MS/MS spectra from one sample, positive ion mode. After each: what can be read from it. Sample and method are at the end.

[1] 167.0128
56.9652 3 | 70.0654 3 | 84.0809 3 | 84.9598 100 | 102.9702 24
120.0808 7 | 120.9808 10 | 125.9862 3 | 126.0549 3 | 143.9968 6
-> Probably not a sample metabolite as such: calcium adduct ion, CaC5H7N2O2+. Elutes at 113 s.

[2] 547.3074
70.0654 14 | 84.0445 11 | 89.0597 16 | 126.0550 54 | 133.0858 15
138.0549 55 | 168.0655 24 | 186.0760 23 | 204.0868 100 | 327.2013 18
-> Ion formula probably C22H47N2O13+. This ion alone may not settle the call. Elutes at 116 s.
Peaks: 70.0654 = C4H8N+ | 84.0445 = C4H6NO+ | 89.0597 = C4H9O2+ | 126.0550 = C6H8NO2+ | 138.0549 = C7H8NO2+ | 168.0655 = C8H10NO3+ | 186.0760 = C8H12NO4+ | 204.0868 = C8H14NO5+ | 327.2013 = C14H31O8+

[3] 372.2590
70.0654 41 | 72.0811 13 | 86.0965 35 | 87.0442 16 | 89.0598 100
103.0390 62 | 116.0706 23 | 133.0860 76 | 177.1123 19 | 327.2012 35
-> Ion formula probably C16H38NO8+. Elutes at 111 s.
Peaks: 87.0442 = C4H7O2+ | 89.0598 = C4H9O2+ | 103.0390 = C4H7O3+ | 177.1123 = C8H17O4+ | 327.2012 = C14H31O8+

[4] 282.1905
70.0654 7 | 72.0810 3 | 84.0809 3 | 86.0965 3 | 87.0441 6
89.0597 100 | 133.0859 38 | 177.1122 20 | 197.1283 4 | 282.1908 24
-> Likely 18-Crown-6, C1COCCOCCOCCOCCOCCO1 (C12H24O6, [M+NH4]+). Class: Organooxygen compounds. Elutes at 122 s.
Peaks: 87.0441 = C4H7O2+ | 89.0597 = C4H9O2+ | 177.1122 = C8H17O4+ | 282.1908 = C12H28NO6+ (precursor)
Possible structures for C12H24O6 [M+NH4]+ (probability): 18-Crown-6, C1COCCOCCOCCOCCOCCO1: 78% | none of these: 22%

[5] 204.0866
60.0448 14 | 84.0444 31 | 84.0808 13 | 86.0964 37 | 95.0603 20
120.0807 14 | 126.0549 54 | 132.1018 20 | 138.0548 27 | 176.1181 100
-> The ion is C8H14NO5+. Elutes at 105 s.
Peaks: 60.0448 = C2H6NO+ | 84.0444 = C4H6NO+ | 84.0808 = C5H10N+ | 86.0964 = C5H12N+ | 126.0549 = C6H8NO2+ | 132.1018 = C6H14NO2+ | 138.0548 = C7H8NO2+
Possible structures (probability): N-acetylglucosamine, CC(=O)NC1C(O)OC(CO)C(O)C1O as [M+H-H2O]+: 10% | N-Acetyl-D-Mannosamine, CC(=O)NC(C=O)C(O)C(O)C(O)CO as [M+H-H2O]+: 9% | CC1=NC2C(O1)OC(CO)C(O)C2O as [M+H]+: 5% | 2-Acetamidoglucal, CC(=O)NC1=COC(CO)C(O)C1O as [M+H]+: 4% | none of these: 72%

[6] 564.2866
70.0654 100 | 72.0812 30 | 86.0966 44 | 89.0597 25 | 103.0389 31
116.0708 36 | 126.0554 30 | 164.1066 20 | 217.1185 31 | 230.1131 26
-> C23H42N5O11+; most likely C23H41N5O11 as [M+H]+. No structure assigned. A better scan would help confirm this. Elutes at 113 s.
Peaks: 70.0654 = C4H8N+ | 72.0812 = C4H10N+ | 86.0966 = C5H12N+ | 89.0597 = C4H9O2+ | 103.0389 = C4H7O3+ | 116.0708 = C5H10NO2+ | 126.0554 = C6H8NO2+ | 164.1066 = C10H14NO+ | 217.1185 = C9H17N2O4+ | 230.1131 = C9H16N3O4+

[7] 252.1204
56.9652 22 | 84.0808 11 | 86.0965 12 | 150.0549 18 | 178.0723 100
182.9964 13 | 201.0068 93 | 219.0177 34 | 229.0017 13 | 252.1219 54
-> The ion is C11H19NNaO4+. This ion alone may not settle the call. Much of the strong signal is not assigned to this ion. Elutes at 102 s.

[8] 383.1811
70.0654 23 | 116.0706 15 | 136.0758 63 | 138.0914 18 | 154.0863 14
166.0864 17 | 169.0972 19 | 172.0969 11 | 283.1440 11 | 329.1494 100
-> Ion formula probably C18H27N2O7+. Elutes at 117 s.
Peaks: 70.0654 = C4H8N+ | 116.0706 = C5H10NO2+ | 136.0758 = C8H10NO+ | 138.0914 = C8H12NO+ | 154.0863 = C8H12NO2+ | 166.0864 = C9H12NO2+ | 169.0972 = C8H13N2O2+ | 172.0969 = C8H14NO3+ | 283.1440 = C17H19N2O2+ | 329.1494 = C18H21N2O4+

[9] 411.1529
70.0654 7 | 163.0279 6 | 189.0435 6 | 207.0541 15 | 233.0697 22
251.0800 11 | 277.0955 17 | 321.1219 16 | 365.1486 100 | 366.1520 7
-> Losses from the precursor: CH2O2 to 365.1486. Small ions: 70.0654 C4H8N+. Elutes at 118 s.

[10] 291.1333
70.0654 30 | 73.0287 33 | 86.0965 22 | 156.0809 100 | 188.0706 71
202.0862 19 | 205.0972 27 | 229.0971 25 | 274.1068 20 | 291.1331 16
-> Probably not a sample metabolite as such: calcium adduct ion, CaC9H23N4O4+. Elutes at 111 s.

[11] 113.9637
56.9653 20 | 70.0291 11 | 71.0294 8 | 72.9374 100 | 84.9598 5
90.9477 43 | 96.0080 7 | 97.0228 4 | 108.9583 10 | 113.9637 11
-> Probably not a sample metabolite as such: iron adduct ion, FeC2H4NO+. Elutes at 109 s.

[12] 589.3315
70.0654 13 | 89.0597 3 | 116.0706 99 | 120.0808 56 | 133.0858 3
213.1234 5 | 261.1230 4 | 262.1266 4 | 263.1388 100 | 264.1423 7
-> Small ions: 120.0808 C8H10N+, 116.0706 C5H10NO2+, 70.0654 C4H8N+. Commonly read as 120.0808 (phenylalanine immonium), though other structures fit. Formula candidates: C32H49N2O6S+, score 0.08. Elutes at 126 s.

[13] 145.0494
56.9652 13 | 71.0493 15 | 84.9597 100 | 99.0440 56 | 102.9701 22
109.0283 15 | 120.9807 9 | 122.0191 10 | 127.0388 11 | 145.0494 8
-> Ion formula probably C6H9O4+. Much of the strong signal is not assigned to this ion. Elutes at 103 s.

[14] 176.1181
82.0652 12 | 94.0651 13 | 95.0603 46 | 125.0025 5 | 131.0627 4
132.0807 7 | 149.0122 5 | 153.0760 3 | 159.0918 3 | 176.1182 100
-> C10H14N3+; most likely C10H13N3 as [M+H]+. No structure assigned. Elutes at 125 s.
Peaks: 82.0652 = C5H8N+ | 94.0651 = C6H8N+ | 95.0603 = C5H7N2+ | 132.0807 = C9H10N+ | 159.0918 = C10H11N2+ | 176.1182 = C10H14N3+ (precursor)

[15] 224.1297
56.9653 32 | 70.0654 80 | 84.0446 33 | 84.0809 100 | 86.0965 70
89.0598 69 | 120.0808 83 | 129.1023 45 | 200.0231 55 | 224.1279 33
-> Small ions: 120.0808 C8H10N+, 89.0598 C4H9O2+, 86.0965 C5H12N+, 84.0809 C5H10N+, 84.0446 C4H6NO+, 70.0654 C4H8N+. Commonly read as 120.0808 (phenylalanine immonium), 89.0598 (polyethylene glycol unit), 86.0965 (leucine or isoleucine immonium), though other structures fit. Elutes at 116 s.

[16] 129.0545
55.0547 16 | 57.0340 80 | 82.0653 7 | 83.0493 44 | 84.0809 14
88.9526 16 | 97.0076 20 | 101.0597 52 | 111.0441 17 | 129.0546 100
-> Losses from the precursor: H2O to 111.0441, CO to 101.0597, CH2O2 to 83.0493, C2H2O3 to 55.0547. Small ions: 111.0441 C6H7O2+, 101.0597 C5H9O2+, 83.0493 C5H7O+, 57.0340 C3H5O+, 55.0547 C4H7+. Elutes at 119 s.

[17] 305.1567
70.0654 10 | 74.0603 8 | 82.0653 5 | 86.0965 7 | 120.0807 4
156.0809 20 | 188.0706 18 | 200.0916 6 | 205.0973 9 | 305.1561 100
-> Small ions: 120.0807 C8H10N+, 86.0965 C5H12N+, 82.0653 C5H8N+, 74.0603 C3H8NO+, 70.0654 C4H8N+. Commonly read as 120.0807 (phenylalanine immonium), 86.0965 (leucine or isoleucine immonium), 70.0654 (proline immonium), though other structures fit. Elutes at 114 s.

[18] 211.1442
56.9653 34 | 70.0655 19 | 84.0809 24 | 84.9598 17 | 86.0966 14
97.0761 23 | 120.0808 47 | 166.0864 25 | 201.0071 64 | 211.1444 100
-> The ion is C11H19N2O2+. Elutes at 108 s.
Peaks: 70.0655 = C4H8N+ | 84.0809 = C5H10N+ | 86.0966 = C5H12N+ | 97.0761 = C5H9N2+ | 120.0808 = C8H10N+ | 166.0864 = C9H12NO2+ | 211.1444 = C11H19N2O2+ (precursor)

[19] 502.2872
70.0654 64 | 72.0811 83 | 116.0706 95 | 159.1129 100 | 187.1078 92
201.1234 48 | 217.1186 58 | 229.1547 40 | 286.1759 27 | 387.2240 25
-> [M+H]+ of C22H39N5O8; a weak lead is CC(C)C(NC(=O)C(N)CO)C(=O)NC(C(=O)NC(C(=O)N1CCCC1C(=O)O)C(C)O)C(C)C or something close to it. Class: Carboxylic acids and derivatives. Elutes at 113 s.
Peaks: 70.0654 = C4H8N+ | 72.0811 = C4H10N+ | 116.0706 = C5H10NO2+ | 159.1129 = C7H15N2O2+ | 187.1078 = C8H15N2O3+ | 201.1234 = C9H17N2O3+ | 217.1186 = C9H17N2O4+ | 229.1547 = C11H21N2O3+ | 286.1759 = C13H24N3O4+ | 387.2240 = C17H31N4O6+
Possible structures for C22H39N5O8 [M+H]+ (probability): CC(C)C(NC(=O)C(N)CO)C(=O)NC(C(=O)NC(C(=O)N1CCCC1C(=O)O)C(C)O)C(C)C: 16% | none of these: 84%

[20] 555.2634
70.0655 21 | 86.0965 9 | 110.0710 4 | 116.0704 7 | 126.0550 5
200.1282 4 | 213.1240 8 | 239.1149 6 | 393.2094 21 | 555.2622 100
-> Losses from the precursor: C6H10O5 to 393.2094. Small ions: 126.0550 C6H8NO2+, 116.0704 C5H10NO2+, 110.0710 C5H8N3+, 86.0965 C5H12N+, 70.0655 C4H8N+. Commonly read as 110.0710 (histidine immonium), 86.0965 (leucine or isoleucine immonium), 70.0655 (proline immonium), though other structures fit. Elutes at 124 s.

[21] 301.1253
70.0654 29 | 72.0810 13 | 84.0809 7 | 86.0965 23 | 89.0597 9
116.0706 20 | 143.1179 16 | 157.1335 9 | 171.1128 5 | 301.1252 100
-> Small ions: 171.1128 C8H15N2O2+, 143.1179 C7H15N2O+, 116.0706 C5H10NO2+, 89.0597 C4H9O2+, 86.0965 C5H12N+, 84.0809 C5H10N+, 72.0810 C4H10N+, 70.0654 C4H8N+. Commonly read as 89.0597 (polyethylene glycol unit), 86.0965 (leucine or isoleucine immonium), 84.0809 (lysine or pipecolate immonium), though other structures fit. Formula candidates: C10H17N6O5+, score 0.20. Elutes at 122 s.

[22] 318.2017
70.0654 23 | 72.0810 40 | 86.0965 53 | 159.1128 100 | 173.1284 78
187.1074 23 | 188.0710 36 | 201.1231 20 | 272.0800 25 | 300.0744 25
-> [M+H]+ of C14H27N3O5; a weak lead is Ser-Val-Leu, CC(C)CC(NC(=O)C(NC(=O)C(N)CO)C(C)C)C(=O)O or something close to it. Class: Carboxylic acids and derivatives. Elutes at 106 s.
Peaks: 70.0654 = C4H8N+ | 72.0810 = C4H10N+ | 86.0965 = C5H12N+ | 159.1128 = C7H15N2O2+ | 173.1284 = C8H17N2O2+ | 187.1074 = C8H15N2O3+ | 201.1231 = C9H17N2O3+
Possible structures for C14H27N3O5 [M+H]+ (probability): Ser-Val-Ile, CCC(C)C(NC(=O)C(NC(=O)C(N)CO)C(C)C)C(=O)O: 20% | Ser-Val-Leu, CC(C)CC(NC(=O)C(NC(=O)C(N)CO)C(C)C)C(=O)O: 15% | Ser-Leu-Val, CC(C)CC(NC(=O)C(N)CO)C(=O)NC(C(=O)O)C(C)C: 7% | none of these: 58%

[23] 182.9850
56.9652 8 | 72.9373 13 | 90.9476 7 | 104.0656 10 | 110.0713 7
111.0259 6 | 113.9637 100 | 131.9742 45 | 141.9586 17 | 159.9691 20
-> Reads as inorganic or metal-containing ion. Elutes at 107 s.

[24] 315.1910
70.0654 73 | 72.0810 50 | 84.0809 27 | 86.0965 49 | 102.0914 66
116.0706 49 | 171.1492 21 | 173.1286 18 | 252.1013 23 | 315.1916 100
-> C15H27N2O5+; most likely C15H26N2O5 as [M+H]+. No structure assigned. Elutes at 112 s.
Peaks: 70.0654 = C4H8N+ | 72.0810 = C4H10N+ | 84.0809 = C5H10N+ | 86.0965 = C5H12N+ | 102.0914 = C5H12NO+ | 116.0706 = C5H10NO2+ | 171.1492 = C9H19N2O+ | 173.1286 = C8H17N2O2+ | 315.1916 = C15H27N2O5+ (precursor)
Possible structures for C15H26N2O5 [M+H]+ (probability): CC(C)C(NC(=O)C1CCCN1C(=O)OC(C)(C)C)C(=O)O: 7% | CC(C)C(NC(=O)OC(C)(C)C)C(=O)N1CCCC1C(=O)O: 6% | none of these: 87%

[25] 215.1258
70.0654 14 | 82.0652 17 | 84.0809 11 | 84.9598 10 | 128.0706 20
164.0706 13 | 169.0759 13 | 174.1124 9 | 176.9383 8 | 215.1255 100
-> Reads as inorganic or metal-containing ion. A better scan would help confirm this. Elutes at 114 s.

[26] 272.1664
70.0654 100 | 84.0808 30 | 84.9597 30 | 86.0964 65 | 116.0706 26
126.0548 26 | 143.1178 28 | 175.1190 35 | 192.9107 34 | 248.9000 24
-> Small ions: 126.0548 C6H8NO2+, 116.0706 C5H10NO2+, 86.0964 C5H12N+, 84.0808 C5H10N+, 70.0654 C4H8N+. Commonly read as 86.0964 (leucine or isoleucine immonium), 84.0808 (lysine or pipecolate immonium), 70.0654 (proline immonium), though other structures fit. Elutes at 102 s.

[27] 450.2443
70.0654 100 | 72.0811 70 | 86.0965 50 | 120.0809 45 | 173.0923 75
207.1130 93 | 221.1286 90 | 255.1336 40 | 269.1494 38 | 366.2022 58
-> Small ions: 173.0923 C7H13N2O3+, 120.0809 C8H10N+, 86.0965 C5H12N+, 72.0811 C4H10N+, 70.0654 C4H8N+. Commonly read as 120.0809 (phenylalanine immonium), 86.0965 (leucine or isoleucine immonium), 70.0654 (proline immonium), though other structures fit. Formula candidates: C19H36N3O9+, score 0.14. Elutes at 115 s.

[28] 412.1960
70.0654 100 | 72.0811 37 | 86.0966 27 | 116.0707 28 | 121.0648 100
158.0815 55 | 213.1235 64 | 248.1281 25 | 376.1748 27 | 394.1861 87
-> C20H30NO8+; most likely C20H29NO8 as [M+H]+. No structure assigned. Elutes at 112 s.
Peaks: 70.0654 = C4H8N+ | 72.0811 = C4H10N+ | 86.0966 = C5H12N+ | 116.0707 = C5H10NO2+ | 121.0648 = C8H9O+ | 158.0815 = C7H12NO3+ | 248.1281 = C14H18NO3+ | 376.1748 = C20H26NO6+ | 394.1861 = C20H28NO7+

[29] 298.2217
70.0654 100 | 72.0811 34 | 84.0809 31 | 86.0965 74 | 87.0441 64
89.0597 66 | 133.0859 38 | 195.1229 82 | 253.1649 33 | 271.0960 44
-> Losses from the precursor: C2H7N to 253.1649. Small ions: 89.0597 C4H9O2+, 87.0441 C4H7O2+, 86.0965 C5H12N+, 84.0809 C5H10N+, 72.0811 C4H10N+, 70.0654 C4H8N+. Commonly read as 89.0597 (polyethylene glycol unit), 86.0965 (leucine or isoleucine immonium), 84.0809 (lysine or pipecolate immonium), though other structures fit. Elutes at 114 s.

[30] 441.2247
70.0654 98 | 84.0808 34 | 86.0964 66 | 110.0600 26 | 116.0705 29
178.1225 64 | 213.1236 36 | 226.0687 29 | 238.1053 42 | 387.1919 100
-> Losses from the precursor: 3 H2O to 387.1919. Small ions: 116.0705 C5H10NO2+, 110.0600 C6H8NO+, 86.0964 C5H12N+, 84.0808 C5H10N+, 70.0654 C4H8N+. Commonly read as 86.0964 (leucine or isoleucine immonium), 84.0808 (lysine or pipecolate immonium), 70.0654 (proline immonium), though other structures fit. Formula candidates: C21H33N2O8+, score 0.10. Elutes at 103 s.

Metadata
Source: Homo sapiens
MS platform: Q Exactive
Study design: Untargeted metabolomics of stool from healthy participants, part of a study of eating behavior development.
Clinical group: healthy
Method: C18 RP-UHPLC, Q Exactive, positive mode
Material: stool
Extract: ethanol-water (9:1)
Title: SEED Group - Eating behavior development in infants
Tags: Metabolomics
Accession: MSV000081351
